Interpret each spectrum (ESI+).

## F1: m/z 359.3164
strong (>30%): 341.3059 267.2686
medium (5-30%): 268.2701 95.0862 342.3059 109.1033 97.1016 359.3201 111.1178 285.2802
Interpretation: Likely the lipid MG 18:0 (C21H42O4, [M+H]+). (p = 0.75). RT = 7.7 min.
Annotated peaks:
- 95.0862: C7H11+
- 97.1016: C7H13+
- 111.1178: C8H15+
- 267.2686: C18H35O+
- 285.2802: C18H37O2+
- 341.3059: C21H41O3+

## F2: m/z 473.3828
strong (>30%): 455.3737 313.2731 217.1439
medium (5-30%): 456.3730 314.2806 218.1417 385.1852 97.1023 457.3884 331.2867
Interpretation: Ion formula probably C27H53O6+. RT = 7.7 min.
Annotated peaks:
- 97.1023: C7H13+
- 217.1439: C11H21O4+
- 313.2731: C19H37O3+
- 455.3737: C27H51O5+

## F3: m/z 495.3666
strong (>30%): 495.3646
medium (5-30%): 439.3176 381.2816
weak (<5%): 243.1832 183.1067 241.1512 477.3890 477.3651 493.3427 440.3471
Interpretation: Ion formula C27H52NaO6+; adduct and structure open. This ion alone may not settle the call. RT = 7.7 min

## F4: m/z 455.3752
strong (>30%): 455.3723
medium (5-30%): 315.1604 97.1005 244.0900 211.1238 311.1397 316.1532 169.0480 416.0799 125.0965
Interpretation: Ion formula probably C27H51O5+. This ion alone may not settle the call. RT = 7.7 min

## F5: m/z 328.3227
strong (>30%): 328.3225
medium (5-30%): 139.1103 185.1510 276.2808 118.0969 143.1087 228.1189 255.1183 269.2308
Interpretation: Ion formula C20H42NO2+; adduct and structure open. This scan alone may not settle the call. RT = 7.8 min

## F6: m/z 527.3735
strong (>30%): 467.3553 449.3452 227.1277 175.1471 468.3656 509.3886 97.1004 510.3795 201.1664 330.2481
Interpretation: Ion formula probably C33H51O5+. RT = 7.8 min

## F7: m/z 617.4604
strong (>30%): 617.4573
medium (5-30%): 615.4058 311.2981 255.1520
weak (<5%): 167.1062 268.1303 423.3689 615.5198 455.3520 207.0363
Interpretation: Ion formula probably C32H66NaO9+. This ion alone may not settle the call. RT = 7.8 min

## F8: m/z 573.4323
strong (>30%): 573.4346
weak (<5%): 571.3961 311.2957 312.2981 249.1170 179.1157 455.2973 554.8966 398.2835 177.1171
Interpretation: Ion formula probably C30H62NaO8+. This ion alone may not settle the call. RT = 7.8 min

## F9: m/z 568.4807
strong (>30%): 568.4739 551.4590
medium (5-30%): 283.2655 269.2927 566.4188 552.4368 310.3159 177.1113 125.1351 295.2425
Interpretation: Ion formula probably C30H66NO8+. This scan alone may not settle the call. RT = 7.8 min

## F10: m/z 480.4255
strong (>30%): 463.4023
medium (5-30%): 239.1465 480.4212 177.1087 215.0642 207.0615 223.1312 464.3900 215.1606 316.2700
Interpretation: Likely formula C26H54O6 ([M+NH4]+, ion C26H58NO6+). Class: Organooxygen compounds. This scan alone may not settle the call. (p = 0.88). RT = 7.8 min.
Annotated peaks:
- 463.4023: C26H55O6+
- 480.4212: C26H58NO6+ (precursor)
Chance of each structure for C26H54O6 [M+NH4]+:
- 0.39 2-[2-[2-[2-(2-hexadecoxyethoxy)ethoxy]ethoxy]ethoxy]ethanol, CCCCCCCCCCCCCCCCOCCOCCOCCOCCOCCO
- 0.61 something else

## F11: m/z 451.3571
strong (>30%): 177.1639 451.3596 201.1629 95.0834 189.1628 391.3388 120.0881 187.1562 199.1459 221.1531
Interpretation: Ion formula probably C31H47O2+. Much of the strong signal is not assigned to this ion. RT = 7.9 min

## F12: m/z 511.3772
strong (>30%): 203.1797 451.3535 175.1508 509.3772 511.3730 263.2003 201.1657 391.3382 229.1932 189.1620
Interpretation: Neutral losses: C2H4O2 to 451.3535. RT = 7.9 min

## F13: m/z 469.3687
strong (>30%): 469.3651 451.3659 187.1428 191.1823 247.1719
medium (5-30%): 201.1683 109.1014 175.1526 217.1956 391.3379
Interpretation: Ion formula C31H49O3+; adduct and structure open. This scan alone may not settle the call. Much of the strong signal is not assigned to this ion. RT = 7.9 min

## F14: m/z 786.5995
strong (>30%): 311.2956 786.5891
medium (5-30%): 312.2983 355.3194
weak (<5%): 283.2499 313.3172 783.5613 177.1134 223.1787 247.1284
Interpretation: Likely the lipid PA 41:3 (C44H81O8P, [M+NH4]+). (p = 0.72). RT = 7.9 min.
Annotated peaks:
- 311.2956: C20H39O2+
- 355.3194: C22H43O3+

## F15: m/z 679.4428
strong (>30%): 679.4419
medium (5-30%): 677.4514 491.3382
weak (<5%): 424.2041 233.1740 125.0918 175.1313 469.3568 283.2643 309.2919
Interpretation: Ion formula C36H64NaO10+; adduct and structure open. Class: Glycerolipids. This scan alone may not settle the call. (p = 0.94). RT = 7.9 min.
Annotated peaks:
- 175.1313: C9H19O3+
- 233.1740: C12H25O4+
- 283.2643: C18H35O2+
- 424.2041: C20H33NaO8+•
- 491.3382: C29H47O6+
- 679.4419: C36H64NaO10+ (precursor)

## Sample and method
Species: Homo sapiens
MS platform: maXis
Preparation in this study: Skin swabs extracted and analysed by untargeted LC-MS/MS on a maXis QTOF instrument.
Clinical group: psoriasis
Material: skin swab
Dataset: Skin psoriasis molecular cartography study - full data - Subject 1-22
Tags: Skin, Psoriasis
